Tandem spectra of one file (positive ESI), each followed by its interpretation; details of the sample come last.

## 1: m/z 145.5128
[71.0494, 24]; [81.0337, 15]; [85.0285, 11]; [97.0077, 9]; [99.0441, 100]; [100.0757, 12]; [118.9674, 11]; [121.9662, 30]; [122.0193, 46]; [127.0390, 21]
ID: No annotation. RT = 352 s

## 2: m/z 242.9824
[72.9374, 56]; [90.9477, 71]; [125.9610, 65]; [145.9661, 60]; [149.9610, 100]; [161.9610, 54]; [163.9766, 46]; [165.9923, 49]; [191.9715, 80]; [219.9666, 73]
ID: Reads as inorganic or metal-containing ion. RT = 363 s

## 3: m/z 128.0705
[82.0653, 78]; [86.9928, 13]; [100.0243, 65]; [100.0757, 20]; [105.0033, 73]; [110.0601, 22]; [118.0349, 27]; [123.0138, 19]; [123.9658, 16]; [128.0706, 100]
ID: Ion formula C6H10NO2+; adduct and structure open. RT = 324 s

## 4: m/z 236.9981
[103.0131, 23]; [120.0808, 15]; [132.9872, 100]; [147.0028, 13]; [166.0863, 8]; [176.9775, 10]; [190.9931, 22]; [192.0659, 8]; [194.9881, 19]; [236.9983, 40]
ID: Mass differences fit C2H2O to 194.9881, CH2O2 to 190.9931, C2H4O2 to 176.9775. Tentative formulas, best first: C7H10O5PS+, score 0.11; C8H10ClO4S+, score 0.10. RT = 352 s

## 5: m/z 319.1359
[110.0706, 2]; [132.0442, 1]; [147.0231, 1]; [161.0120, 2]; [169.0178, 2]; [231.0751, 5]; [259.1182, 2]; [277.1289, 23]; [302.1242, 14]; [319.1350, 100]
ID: C12H24NaO8+; most likely C12H24O8 as [M+Na]+. No structure assigned. This scan alone may not settle the call. RT = 343 s.
Fragment ions: 319.1350: C12H24NaO8+ precursor; 277.1289: C12H21O7+ (H3NaO lost); 259.1182: C12H19O6+ (H5NaO2 lost)

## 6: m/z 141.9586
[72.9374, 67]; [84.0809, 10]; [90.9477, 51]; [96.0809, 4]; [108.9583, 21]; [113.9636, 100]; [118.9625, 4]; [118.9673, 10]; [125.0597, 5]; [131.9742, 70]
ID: Reads as inorganic or metal-containing ion. RT = 323 s

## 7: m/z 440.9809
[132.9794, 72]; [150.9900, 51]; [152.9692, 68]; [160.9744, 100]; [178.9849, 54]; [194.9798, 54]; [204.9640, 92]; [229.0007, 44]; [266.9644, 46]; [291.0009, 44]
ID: Reads as inorganic or metal-containing ion. RT = 348 s

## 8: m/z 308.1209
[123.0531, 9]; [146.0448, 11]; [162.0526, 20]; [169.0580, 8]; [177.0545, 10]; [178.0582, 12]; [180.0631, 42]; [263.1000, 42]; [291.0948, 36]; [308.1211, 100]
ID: Best ion formula, uncertain: C12H19N3NaO5+. RT = 368 s.
Fragment ions: 308.1211: C12H19N3NaO5+ precursor; 291.0948: C12H16N2NaO5+ (NH3 lost); 263.1000: C11H16N2NaO4+ (CH3NO lost); 180.0631: C7H11NNaO3+; 178.0582: C6H9N3NaO2+; 177.0545: C10H9O3+; 169.0580: C5H10N2NaO3+; 162.0526: C7H9NNaO2+; 146.0448: C5H8NO4+; 123.0531: C4H8N2NaO+

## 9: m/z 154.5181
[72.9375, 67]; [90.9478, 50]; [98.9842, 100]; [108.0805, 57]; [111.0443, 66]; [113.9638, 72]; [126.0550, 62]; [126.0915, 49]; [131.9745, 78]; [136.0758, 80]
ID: Not annotated. RT = 352 s

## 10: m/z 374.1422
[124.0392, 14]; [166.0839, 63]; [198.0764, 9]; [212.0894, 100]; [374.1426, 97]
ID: Best ion formula, uncertain: C14H25NNaO9+. This scan alone may not settle the call. RT = 354 s.
Fragment ions: 374.1426: C14H25NNaO9+ precursor; 212.0894: C8H15NNaO4+; 198.0764: C9H12NO4+; 166.0839: C7H13NNaO2+; 124.0392: C6H6NO2+

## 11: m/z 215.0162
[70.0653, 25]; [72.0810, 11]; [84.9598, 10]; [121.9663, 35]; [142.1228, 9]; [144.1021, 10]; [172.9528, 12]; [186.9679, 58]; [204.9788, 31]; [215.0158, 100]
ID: No annotation. RT = 339 s

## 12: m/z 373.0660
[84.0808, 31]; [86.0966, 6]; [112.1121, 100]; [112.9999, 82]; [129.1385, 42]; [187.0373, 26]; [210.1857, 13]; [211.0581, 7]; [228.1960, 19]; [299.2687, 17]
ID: Fragments with one fitting formula: 129.1385 C7H17N2+, 112.1121 C7H14N+, 86.0966 C5H12N+, 84.0808 C5H10N+. RT = 369 s

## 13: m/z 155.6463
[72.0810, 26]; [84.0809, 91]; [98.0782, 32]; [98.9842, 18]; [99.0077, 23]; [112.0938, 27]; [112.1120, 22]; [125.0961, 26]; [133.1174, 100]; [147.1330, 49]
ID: Unassigned. RT = 372 s

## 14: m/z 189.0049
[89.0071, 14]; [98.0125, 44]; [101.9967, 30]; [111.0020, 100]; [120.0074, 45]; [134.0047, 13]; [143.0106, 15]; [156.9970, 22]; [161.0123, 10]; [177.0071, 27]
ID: Unassigned. RT = 357 s

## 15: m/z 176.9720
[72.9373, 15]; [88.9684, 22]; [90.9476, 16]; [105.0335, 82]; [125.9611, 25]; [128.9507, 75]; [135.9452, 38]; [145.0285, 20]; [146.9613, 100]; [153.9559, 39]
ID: Reads as iron adduct ion (FeC4H6N2ONa+). RT = 330 s

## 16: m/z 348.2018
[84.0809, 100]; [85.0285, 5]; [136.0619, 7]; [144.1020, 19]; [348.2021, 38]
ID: Best ion formula, uncertain: C17H26N5O3+. This ion alone may not settle the call. RT = 309 s.
Fragment ions: 348.2021: C17H26N5O3+ precursor; 144.1020: C7H14NO2+; 136.0619: C5H6N5+; 85.0285: C4H5O2+; 84.0809: C5H10N+

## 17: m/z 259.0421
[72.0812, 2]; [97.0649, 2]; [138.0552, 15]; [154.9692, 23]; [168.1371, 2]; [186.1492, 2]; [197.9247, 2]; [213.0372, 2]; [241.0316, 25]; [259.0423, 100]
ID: Mass differences fit H2O to 241.0316. Fragments with one fitting formula: 138.0552 C7H8NO2+. RT = 370 s

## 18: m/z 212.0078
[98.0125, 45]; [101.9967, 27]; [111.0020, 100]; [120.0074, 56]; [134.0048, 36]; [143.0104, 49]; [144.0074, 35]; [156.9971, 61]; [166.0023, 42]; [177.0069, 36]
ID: Mass differences fit CH2O2 to 166.0023. RT = 364 s

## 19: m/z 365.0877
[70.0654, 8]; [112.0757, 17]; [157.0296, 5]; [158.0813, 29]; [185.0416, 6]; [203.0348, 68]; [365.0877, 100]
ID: Mass differences fit C6H10O5 to 203.0348. Fragments with one fitting formula: 158.0813 C7H12NO3+, 112.0757 C6H10NO+, 70.0654 C4H8N+. RT = 357 s

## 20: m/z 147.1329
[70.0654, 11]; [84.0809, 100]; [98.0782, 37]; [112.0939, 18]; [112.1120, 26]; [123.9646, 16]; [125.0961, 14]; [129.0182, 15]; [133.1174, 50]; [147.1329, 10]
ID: No confident match or formula. RT = 367 s

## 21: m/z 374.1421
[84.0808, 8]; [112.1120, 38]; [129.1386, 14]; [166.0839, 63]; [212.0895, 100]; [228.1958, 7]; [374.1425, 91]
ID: Best ion formula, uncertain: C14H25NNaO9+. RT = 374 s.
Fragment ions: 374.1425: C14H25NNaO9+ precursor; 212.0895: C8H15NNaO4+; 166.0839: C7H13NNaO2+; 112.1120: C7H14N+; 84.0808: C5H10N+

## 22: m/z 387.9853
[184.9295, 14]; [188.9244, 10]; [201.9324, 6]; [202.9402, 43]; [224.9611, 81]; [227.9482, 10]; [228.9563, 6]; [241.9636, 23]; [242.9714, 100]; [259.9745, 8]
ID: Reads as inorganic or metal-containing ion. RT = 368 s

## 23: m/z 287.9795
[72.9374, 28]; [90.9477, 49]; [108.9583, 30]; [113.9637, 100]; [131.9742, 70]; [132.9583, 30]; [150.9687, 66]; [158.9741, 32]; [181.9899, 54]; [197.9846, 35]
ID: Reads as inorganic or metal-containing ion. RT = 358 s

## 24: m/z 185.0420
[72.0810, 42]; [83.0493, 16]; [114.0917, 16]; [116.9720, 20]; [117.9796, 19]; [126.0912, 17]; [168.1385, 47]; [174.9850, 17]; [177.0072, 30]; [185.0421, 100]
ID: Best ion formula, uncertain: C6H10NaO5+. This scan alone may not settle the call. Some main peaks are unassigned, so the spectrum may be mixed. RT = 354 s

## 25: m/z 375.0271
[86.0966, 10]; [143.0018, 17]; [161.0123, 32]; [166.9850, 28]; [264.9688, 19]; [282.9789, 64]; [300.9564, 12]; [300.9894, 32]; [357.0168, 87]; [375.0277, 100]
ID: Reads as metal adduct ion. RT = 316 s

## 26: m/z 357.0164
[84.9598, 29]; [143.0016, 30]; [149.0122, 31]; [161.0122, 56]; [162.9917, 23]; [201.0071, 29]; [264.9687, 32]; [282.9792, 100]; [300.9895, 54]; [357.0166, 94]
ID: Tentative formulas, best first: C12H15NaO7PS+, score 0.09. RT = 312 s

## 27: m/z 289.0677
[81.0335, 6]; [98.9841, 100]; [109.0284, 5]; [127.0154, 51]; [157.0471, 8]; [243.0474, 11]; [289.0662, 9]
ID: Tentatively ethyl (2,3,4,5,6-pentahydroxycyclohexyl) hydrogen phosphate, CCOP(=O)(O)OC1C(O)C(O)C(O)C(O)C1O (C8H17O9P, [M+H]+). RT = 320 s.
Fragment ions: 289.0662: C8H18O9P+ precursor; 127.0154: C2H8O4P+; 109.0284: C6H5O2+; 98.9841: H4O4P+; 81.0335: C5H5O+
Chance of each structure for C8H17O9P [M+H]+: ethyl (2,3,4,5,6-pentahydroxycyclohexyl) hydrogen phosphate, CCOP(=O)(O)OC1C(O)C(O)C(O)C(O)C1O: 0.68; not listed: 0.32

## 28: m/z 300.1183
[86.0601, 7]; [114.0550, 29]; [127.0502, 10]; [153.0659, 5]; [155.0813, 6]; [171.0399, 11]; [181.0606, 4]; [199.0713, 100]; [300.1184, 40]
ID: C12H18N3O6+; most likely C12H17N3O6 as [M+H]+. No structure assigned. Class: Carboxylic acids and derivatives. RT = 369 s.
Fragment ions: 300.1184: C12H18N3O6+ precursor; 199.0713: C8H11N2O4+; 181.0606: C8H9N2O3+; 171.0399: C6H7N2O4+; 155.0813: C7H11N2O2+; 153.0659: C7H9N2O2+; 127.0502: C5H7N2O2+; 114.0550: C5H8NO2+; 86.0601: C4H8NO+

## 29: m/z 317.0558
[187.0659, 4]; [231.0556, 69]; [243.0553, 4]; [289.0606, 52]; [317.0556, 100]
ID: Mass differences fit CO to 289.0606, C3H2O3 to 231.0556. Tentative formulas, best first: C13H14N2NaO4S+, score 0.12; C10H13N4O6S+, score 0.11. RT = 340 s

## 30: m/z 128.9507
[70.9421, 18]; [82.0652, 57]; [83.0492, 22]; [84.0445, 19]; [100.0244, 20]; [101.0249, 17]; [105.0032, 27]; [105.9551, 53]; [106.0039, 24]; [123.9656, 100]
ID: No confident match or formula. RT = 321 s

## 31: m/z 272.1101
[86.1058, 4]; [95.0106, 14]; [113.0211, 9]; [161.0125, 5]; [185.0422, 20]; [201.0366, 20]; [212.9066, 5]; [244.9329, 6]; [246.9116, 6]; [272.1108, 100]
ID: Best ion formula, uncertain: C10H19NNaO6+. RT = 326 s.
Fragment ions: 272.1108: C10H19NNaO6+ precursor; 201.0366: C6H10NaO6+ (C4H9N lost); 185.0422: C6H10NaO5+ (C4H9NO lost); 113.0211: C3H6NaO3+; 95.0106: C3H4NaO2+

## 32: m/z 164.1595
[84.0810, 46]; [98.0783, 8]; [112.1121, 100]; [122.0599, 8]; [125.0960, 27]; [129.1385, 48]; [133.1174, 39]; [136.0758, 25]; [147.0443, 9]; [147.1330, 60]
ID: Mass differences fit NH3 to 147.1330, CH5N to 133.1174. RT = 377 s

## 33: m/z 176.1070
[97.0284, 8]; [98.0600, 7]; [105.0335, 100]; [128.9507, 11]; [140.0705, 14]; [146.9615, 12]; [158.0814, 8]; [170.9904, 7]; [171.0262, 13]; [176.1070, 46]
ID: Best ion formula, uncertain: C11H14NO+. RT = 329 s.
Fragment ions: 176.1070: C11H14NO+ precursor; 105.0335: C7H5O+ (C4H9N lost); 98.0600: C5H8NO+ (C6H6 lost)

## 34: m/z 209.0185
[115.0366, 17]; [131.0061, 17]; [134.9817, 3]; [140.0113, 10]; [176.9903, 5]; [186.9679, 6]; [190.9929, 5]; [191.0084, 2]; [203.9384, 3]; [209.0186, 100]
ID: C4H11NaO6P+; most likely C4H11O6P as [M+Na]+. No structure assigned. RT = 367 s

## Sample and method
Organism: Solanum lycopersicum
MS platform: Q Exactive
Sample metadata: time: 48h; extract: methanol-water (1:1); material: Seedling; method: Scherzo column, positive ESI, Q Exactive
Dataset: Tomato Endophyte Positive Mode
Accession: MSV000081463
